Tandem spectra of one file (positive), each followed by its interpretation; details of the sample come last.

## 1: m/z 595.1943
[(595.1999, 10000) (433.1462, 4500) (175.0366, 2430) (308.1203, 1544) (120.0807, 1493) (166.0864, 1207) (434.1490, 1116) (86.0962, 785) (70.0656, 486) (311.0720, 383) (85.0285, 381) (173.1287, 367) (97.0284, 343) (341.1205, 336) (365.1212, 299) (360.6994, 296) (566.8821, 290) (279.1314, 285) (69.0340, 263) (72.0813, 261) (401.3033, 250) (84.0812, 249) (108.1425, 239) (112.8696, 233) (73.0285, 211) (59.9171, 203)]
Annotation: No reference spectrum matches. Ranked ion formulas (unconfirmed): C21H36N2NaO16+ 0.18. By mass alone: 120.0807 C8H10N+, 86.0962 C5H12N+, 85.0285 C4H5O2+, 84.0812 C5H10N+, 72.0813 C4H10N+, 70.0656 C4H8N+, 69.0340 C4H5O+. Commonly read as 120.0807 (phenylalanine immonium), 86.0962 (leucine or isoleucine immonium), though other structures fit. Observed at 0.5 min.

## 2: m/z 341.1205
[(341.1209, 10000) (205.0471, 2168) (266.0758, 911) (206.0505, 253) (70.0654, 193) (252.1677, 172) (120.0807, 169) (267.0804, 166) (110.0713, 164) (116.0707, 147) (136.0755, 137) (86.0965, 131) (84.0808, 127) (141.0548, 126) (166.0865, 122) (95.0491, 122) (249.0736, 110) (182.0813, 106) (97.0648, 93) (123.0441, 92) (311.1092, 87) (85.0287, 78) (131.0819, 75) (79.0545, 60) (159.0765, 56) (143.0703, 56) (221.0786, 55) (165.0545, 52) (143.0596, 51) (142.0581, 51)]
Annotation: Best ion formula, uncertain: C14H22NaO8+. Estimated probability 0.51. Observed at 0.5 min.
Peaks: m/z 95.0491 C6H7O+ | m/z 97.0648 C6H9O+ | m/z 123.0441 C7H7O2+ | m/z 141.0548 C7H9O3+ | m/z 205.0471 C9H10NaO4+ | m/z 249.0736 C11H14NaO5+ loss of C3H8O3 | m/z 266.0758 C11H15NaO6+• | m/z 311.1092 C13H20NaO7+ loss of CH2O | m/z 341.1209 C14H22NaO8+ (precursor)

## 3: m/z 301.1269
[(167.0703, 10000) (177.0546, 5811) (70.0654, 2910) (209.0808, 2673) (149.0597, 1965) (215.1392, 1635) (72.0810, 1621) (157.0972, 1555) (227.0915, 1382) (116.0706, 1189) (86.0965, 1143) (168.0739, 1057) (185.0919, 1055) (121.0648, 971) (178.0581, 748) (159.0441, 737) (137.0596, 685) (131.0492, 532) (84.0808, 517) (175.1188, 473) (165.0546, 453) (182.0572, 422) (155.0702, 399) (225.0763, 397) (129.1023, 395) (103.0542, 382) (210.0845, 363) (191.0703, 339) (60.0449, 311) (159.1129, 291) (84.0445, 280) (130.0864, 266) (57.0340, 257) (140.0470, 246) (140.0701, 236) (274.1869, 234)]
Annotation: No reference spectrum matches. No formula scored well. By mass alone: 157.0972 C7H13N2O2+, 116.0706 C5H10NO2+, 86.0965 C5H12N+, 84.0808 C5H10N+, 72.0810 C4H10N+, 70.0654 C4H8N+. Commonly read as 70.0654 (proline immonium), though other structures fit. Observed at 0.5 min.

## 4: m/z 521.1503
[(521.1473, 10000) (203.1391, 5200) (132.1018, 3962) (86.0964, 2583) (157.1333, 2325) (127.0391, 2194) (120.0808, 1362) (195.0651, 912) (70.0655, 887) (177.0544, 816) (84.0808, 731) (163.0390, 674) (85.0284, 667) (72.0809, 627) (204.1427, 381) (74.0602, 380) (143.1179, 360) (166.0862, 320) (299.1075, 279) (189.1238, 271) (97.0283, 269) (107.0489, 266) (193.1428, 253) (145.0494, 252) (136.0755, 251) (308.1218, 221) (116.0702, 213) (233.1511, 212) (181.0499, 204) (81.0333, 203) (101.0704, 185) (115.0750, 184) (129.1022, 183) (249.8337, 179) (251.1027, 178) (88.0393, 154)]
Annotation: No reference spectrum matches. No formula scored well. By mass alone: 127.0391 C6H7O3+, 120.0808 C8H10N+, 86.0964 C5H12N+, 85.0284 C4H5O2+, 84.0808 C5H10N+, 74.0602 C3H8NO+, 72.0809 C4H10N+, 70.0655 C4H8N+. Commonly read as 120.0808 (phenylalanine immonium), 86.0964 (leucine or isoleucine immonium), 70.0655 (proline immonium), though other structures fit. Observed at 0.5 min.

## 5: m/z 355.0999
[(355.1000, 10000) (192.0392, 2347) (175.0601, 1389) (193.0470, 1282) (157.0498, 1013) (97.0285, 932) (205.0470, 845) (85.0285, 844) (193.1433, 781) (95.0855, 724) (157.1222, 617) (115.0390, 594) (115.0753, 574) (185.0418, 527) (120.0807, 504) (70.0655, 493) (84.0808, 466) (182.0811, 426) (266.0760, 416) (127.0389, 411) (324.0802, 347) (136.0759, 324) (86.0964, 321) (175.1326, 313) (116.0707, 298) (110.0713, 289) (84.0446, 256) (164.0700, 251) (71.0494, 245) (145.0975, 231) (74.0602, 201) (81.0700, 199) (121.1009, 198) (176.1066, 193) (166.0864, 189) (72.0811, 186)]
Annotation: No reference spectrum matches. No formula scored well. Precursor loses C6H10O5 to 193.0470. By mass alone: 136.0759 C8H10NO+, 121.1009 C9H13+, 120.0807 C8H10N+, 116.0707 C5H10NO2+, 115.0390 C5H7O3+, 97.0285 C5H5O2+, 95.0855 C7H11+, 86.0964 C5H12N+, 85.0285 C4H5O2+, 84.0808 C5H10N+, 84.0446 C4H6NO+, 81.0700 C6H9+, 74.0602 C3H8NO+, 72.0811 C4H10N+, 71.0494 C4H7O+, 70.0655 C4H8N+. Commonly read as 120.0807 (phenylalanine immonium), 84.0808 (lysine or pipecolate immonium), 70.0655 (proline immonium), though other structures fit. Observed at 0.5 min.

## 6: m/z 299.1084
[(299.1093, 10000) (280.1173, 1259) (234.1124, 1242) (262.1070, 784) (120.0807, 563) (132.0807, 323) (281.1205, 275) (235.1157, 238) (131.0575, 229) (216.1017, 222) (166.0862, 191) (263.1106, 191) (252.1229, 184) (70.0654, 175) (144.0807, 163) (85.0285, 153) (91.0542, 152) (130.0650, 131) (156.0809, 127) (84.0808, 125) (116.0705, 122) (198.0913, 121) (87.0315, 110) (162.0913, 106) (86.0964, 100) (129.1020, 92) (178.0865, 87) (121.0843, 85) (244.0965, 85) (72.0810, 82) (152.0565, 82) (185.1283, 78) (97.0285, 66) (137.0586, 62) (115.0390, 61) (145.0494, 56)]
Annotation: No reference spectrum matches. No formula scored well. By mass alone: 97.0285 C5H5O2+, 91.0542 C7H7+, 86.0964 C5H12N+, 85.0285 C4H5O2+, 84.0808 C5H10N+, 72.0810 C4H10N+, 70.0654 C4H8N+. Observed at 0.5 min.

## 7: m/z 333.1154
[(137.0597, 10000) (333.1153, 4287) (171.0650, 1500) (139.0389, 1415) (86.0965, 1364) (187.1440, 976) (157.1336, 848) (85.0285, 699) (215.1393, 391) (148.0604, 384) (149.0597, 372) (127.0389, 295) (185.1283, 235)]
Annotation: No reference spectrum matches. No formula scored well. By mass alone: 86.0965 C5H12N+, 85.0285 C4H5O2+. Observed at 0.6 min.

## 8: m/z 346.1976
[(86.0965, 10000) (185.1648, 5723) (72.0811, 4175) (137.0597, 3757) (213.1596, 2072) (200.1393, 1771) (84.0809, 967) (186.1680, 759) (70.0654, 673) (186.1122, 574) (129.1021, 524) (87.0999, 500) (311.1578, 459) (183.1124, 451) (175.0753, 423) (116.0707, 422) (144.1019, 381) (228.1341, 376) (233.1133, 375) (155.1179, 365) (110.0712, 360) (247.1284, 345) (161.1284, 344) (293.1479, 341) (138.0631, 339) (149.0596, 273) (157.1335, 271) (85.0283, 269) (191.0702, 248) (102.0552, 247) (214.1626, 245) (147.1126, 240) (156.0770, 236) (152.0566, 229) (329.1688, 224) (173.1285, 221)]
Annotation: [M+H]+ of C15H27N3O6; a weak lead is Leu-Val-Asp, CC(C)CC(N)C(=O)NC(C(=O)NC(CC(=O)O)C(=O)O)C(C)C or something close to it. Likely class: Polypeptides. Estimated probability 0.50. Observed at 0.6 min.
Peaks: m/z 70.0654 C4H8N+ | m/z 72.0811 C4H10N+ | m/z 84.0809 C5H10N+ | m/z 86.0965 C5H12N+ | m/z 116.0707 C5H10NO2+ | m/z 129.1021 C6H13N2O+ | m/z 137.0597 C8H9O2+ | m/z 175.0753 C11H11O2+ | m/z 183.1124 C9H15N2O2+ | m/z 185.1648 C10H21N2O+ | m/z 186.1122 C9H16NO3+ | m/z 200.1393 C9H18N3O2+ | m/z 213.1596 C11H21N2O2+

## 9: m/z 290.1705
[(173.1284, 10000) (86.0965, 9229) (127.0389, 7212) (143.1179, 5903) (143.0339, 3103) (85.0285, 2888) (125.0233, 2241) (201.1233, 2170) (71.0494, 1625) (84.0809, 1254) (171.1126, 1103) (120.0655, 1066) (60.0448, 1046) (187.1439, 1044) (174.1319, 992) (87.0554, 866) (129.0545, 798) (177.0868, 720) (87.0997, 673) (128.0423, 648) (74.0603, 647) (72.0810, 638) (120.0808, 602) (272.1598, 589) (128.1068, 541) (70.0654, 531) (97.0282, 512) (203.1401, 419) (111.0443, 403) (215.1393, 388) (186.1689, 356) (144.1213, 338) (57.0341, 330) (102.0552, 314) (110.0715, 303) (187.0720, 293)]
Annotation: Ion C12H24N3O5+, likely [M+H]+ of C12H23N3O5; structure open. A better scan would help confirm this. Estimated probability 0.88. Observed at 0.6 min.
Peaks: m/z 60.0448 C2H6NO+ | m/z 70.0654 C4H8N+ | m/z 71.0494 C4H7O+ | m/z 72.0810 C4H10N+ | m/z 74.0603 C3H8NO+ | m/z 84.0809 C5H10N+ | m/z 85.0285 C4H5O2+ | m/z 86.0965 C5H12N+ | m/z 87.0554 C3H7N2O+ | m/z 97.0282 C5H5O2+ | m/z 111.0443 C6H7O2+ | m/z 120.0655 C4H10NO3+ | m/z 120.0808 C8H10N+ | m/z 125.0233 C6H5O3+ | m/z 127.0389 C6H7O3+ | m/z 128.1068 C7H14NO+ | m/z 129.0545 C6H9O3+ | m/z 143.0339 C6H7O4+ | m/z 143.1179 C7H15N2O+ | m/z 171.1126 C8H15N2O2+ | m/z 173.1284 C8H17N2O2+ | m/z 177.0868 C6H13N2O4+ | m/z 187.1439 C9H19N2O2+ | m/z 201.1233 C9H17N2O3+ loss of C3H7NO2 | m/z 203.1401 C9H19N2O3+ loss of C3H5NO2 | m/z 272.1598 C12H22N3O4+ loss of H2O
Possible structures for C12H23N3O5 [M+H]+ (probability): 0.07 Leu-Ser-Ala, CC(C)CC(N)C(=O)NC(CO)C(=O)NC(C)C(=O)O | 0.06 Ser-Leu-Ala, CC(C)CC(NC(=O)C(N)CO)C(=O)NC(C)C(=O)O | 0.05 Gly-Leu-Thr, CC(C)CC(NC(=O)CN)C(=O)NC(C(=O)O)C(C)O | 0.82 other

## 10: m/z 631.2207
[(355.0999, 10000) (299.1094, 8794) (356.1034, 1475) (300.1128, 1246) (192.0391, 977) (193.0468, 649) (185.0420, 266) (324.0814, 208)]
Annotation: Ion C26H40NaO16+, likely [M+Na]+ of C26H40O16; structure open. Estimated probability 0.78. Observed at 0.6 min.
Peaks: m/z 193.0468 C8H10NaO4+ | m/z 299.1094 C12H20NaO7+ | m/z 355.0999 C14H20NaO9+

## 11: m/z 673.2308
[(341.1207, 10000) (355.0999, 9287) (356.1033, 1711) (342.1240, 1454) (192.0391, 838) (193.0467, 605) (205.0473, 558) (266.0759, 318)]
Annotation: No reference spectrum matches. Ranked ion formulas (unconfirmed): C28H42NaO17+ 0.13. Observed at 0.6 min.

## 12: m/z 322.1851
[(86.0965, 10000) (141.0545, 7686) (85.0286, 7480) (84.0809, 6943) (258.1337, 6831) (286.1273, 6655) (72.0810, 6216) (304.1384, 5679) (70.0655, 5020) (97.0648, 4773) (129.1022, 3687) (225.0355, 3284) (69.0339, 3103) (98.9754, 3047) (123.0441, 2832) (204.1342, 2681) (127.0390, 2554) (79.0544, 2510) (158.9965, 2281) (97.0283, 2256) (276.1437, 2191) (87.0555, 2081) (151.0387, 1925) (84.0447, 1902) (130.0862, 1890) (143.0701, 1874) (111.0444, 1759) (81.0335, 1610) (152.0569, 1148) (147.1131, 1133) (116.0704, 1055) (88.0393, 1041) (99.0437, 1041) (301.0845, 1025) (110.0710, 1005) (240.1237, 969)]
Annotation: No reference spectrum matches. No formula scored well. Precursor loses C2H6O to 276.1437. By mass alone: 123.0441 C7H7O2+, 116.0704 C5H10NO2+, 111.0444 C6H7O2+, 110.0710 C5H8N3+, 88.0393 C3H6NO2+, 87.0555 C3H7N2O+, 86.0965 C5H12N+, 85.0286 C4H5O2+, 84.0809 C5H10N+, 84.0447 C4H6NO+, 79.0544 C6H7+, 72.0810 C4H10N+, 70.0655 C4H8N+, 69.0339 C4H5O+. Commonly read as 86.0965 (leucine or isoleucine immonium), 84.0809 (lysine or pipecolate immonium), 84.0447 (glutamate or glutamine fragment), though other structures fit. Observed at 0.6 min.

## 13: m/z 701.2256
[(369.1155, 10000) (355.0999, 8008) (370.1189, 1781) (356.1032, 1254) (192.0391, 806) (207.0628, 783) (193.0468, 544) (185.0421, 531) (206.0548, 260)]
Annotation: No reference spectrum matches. Ranked ion formulas (unconfirmed): C29H42NaO18+ 0.59. The first would be C29H42O18 as [M+Na]+. Assuming C29H42NaO18+: fragment formulas: 369.1155 C15H22NaO9+, 355.0999 C14H20NaO9+, 207.0628 C9H12NaO4+, 193.0468 C8H10NaO4+, 185.0421 C6H10NaO5+. Observed at 0.7 min.

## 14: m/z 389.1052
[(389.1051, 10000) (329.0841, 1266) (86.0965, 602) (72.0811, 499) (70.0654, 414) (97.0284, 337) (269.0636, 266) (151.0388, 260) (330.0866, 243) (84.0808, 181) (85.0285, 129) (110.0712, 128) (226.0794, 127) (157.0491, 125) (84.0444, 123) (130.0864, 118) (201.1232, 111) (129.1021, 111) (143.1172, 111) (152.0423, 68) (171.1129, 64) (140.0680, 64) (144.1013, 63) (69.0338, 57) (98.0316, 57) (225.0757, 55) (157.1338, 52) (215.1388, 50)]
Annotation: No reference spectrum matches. No formula scored well. Precursor loses C2H4O2 to 329.0841. By mass alone: 130.0864 C6H12NO2+, 86.0965 C5H12N+, 85.0285 C4H5O2+, 84.0808 C5H10N+, 84.0444 C4H6NO+, 72.0811 C4H10N+, 70.0654 C4H8N+. Commonly read as 86.0965 (leucine or isoleucine immonium), 70.0654 (proline immonium), though other structures fit. Observed at 0.7 min.

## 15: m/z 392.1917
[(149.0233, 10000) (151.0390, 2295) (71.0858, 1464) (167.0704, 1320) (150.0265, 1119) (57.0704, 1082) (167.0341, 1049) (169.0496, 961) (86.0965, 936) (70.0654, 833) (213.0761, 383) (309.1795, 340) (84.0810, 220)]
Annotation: Best ion formula, uncertain: C17H30NO9+. The call may need more than this one scan. Estimated probability 0.56. Observed at 0.7 min.
Peaks: m/z 57.0704 C4H9+ | m/z 71.0858 C5H11+ | m/z 149.0233 C8H5O3+ | m/z 151.0390 C8H7O3+ | m/z 167.0341 C8H7O4+ | m/z 167.0704 C9H11O3+ | m/z 169.0496 C8H9O4+

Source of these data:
Species: Mus musculus
Instrument: Q Exactive
Method: C18 UHPLC, Q Exactive, positive mode
Strain: C57BL/6N
Material: feces
Project: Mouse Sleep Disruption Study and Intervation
Keywords: Sleep Disruption
Repository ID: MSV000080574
